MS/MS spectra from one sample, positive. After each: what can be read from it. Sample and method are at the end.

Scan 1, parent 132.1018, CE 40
86.096 <999> "C5H12N+ (loss of CH2O2)"
69.070 <97> "C5H9+ (loss of CH5NO2)"
What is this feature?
[M+H]+ of C6H13NO2; a weak lead is Isoleucine, CCC(C)C(N)C(=O)O or something close to it. tR 635 s.
Chance of each structure for C6H13NO2 [M+H]+: Isoleucine, CCC(C)C(N)C(=O)O, p=26%; Leucine, CC(C)CC(N)C(=O)O, p=9%; Norleucine, CCCCC(N)C(=O)O, p=3%; something else, p=62%

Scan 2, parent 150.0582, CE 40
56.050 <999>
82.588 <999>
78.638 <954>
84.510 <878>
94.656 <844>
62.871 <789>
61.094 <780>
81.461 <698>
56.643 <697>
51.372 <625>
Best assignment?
Composition C5H12NO2S+; not identified further. This scan alone may not settle the call. Much of the strong signal is not assigned to this ion. tR 591 s.

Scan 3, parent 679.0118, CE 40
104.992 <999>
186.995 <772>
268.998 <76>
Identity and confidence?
Reads as salt cluster ion (C16H24O16Na9+). tR 648 s.

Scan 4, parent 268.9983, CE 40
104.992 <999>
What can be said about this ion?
Reads as salt cluster ion (C6H9O6Na4+). This scan alone may not settle the call. tR 674 s.

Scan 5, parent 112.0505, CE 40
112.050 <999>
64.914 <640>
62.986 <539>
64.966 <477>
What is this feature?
Ion formula probably C4H6N3O+. tR 586 s.

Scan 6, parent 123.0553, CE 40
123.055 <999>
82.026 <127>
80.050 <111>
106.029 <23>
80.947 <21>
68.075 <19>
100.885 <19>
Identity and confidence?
Ion formula probably C6H7N2O+. tR 632 s.

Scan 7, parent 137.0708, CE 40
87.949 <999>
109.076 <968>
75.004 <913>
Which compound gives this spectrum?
Ion formula probably C7H9N2O+. tR 608 s.

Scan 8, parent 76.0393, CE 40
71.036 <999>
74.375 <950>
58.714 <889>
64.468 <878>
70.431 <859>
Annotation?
Composition C2H6NO2+; not identified further. This scan alone may not settle the call. Much of the strong signal is not assigned to this ion. The spectrum may be mixed. tR 626 s.

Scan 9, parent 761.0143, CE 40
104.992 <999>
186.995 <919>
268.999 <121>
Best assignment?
Reads as salt cluster ion (C18H27O18Na10+). tR 656 s.

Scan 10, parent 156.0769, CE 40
110.071 <999> "C5H8N3+ histidine immonium"
156.077 <147> "precursor"
95.061 <64> "C5H7N2+ (loss of CH3NO2)"
83.060 <61> "C4H7N2+ (loss of C2H3NO2)"
74.904 <54>
70.057 <49>
63.037 <45>
Annotation?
Likely histidine, NC(Cc1c[nH]cn1)C(=O)O (C6H9N3O2, [M+H]+). Class: Carboxylic acids and derivatives. tR 634 s.
Chance of each structure for C6H9N3O2 [M+H]+: histidine, NC(Cc1c[nH]cn1)C(=O)O, p=74%; something else, p=26%

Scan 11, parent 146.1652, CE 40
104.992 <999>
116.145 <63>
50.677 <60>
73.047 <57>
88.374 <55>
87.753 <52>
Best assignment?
Ion formula probably C7H20N3+. Much of the strong signal is not assigned to this ion. The spectrum may be mixed. tR 679 s.

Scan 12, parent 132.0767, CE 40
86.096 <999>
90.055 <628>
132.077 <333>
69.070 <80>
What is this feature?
Composition C4H10N3O2+; not identified further. Much of the strong signal is not assigned to this ion. tR 596 s.

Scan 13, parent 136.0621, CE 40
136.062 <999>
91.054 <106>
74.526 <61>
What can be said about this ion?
Ion formula probably C5H6N5+. Possibly formed in the source. tR 608 s.

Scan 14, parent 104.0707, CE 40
60.081 <999> "C3H10N+ (loss of CO2)"
58.065 <84> "C3H8N+ (loss of CH2O2)"
Annotation?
Likely formula C4H9NO2 ([M+H]+, ion C4H10NO2+). tR 637 s.

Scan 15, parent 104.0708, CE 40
60.081 <999> "C3H10N+ (loss of CO2)"
58.065 <75> "C3H8N+ (loss of CH2O2)"
What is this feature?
Likely formula C4H9NO2 ([M+H]+, ion C4H10NO2+). The spectrum may be mixed. tR 624 s.

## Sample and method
Source: Mus musculus
Mass spectrometer: Thermo Q Exactive Plus Orbitrap
Study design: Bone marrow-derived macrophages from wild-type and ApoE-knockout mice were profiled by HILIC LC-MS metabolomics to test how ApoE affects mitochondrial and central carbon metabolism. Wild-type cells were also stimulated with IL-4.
Treatment: untreated
Material: bone marrow-derived macrophages
Genotype: ApoE knockout
Sample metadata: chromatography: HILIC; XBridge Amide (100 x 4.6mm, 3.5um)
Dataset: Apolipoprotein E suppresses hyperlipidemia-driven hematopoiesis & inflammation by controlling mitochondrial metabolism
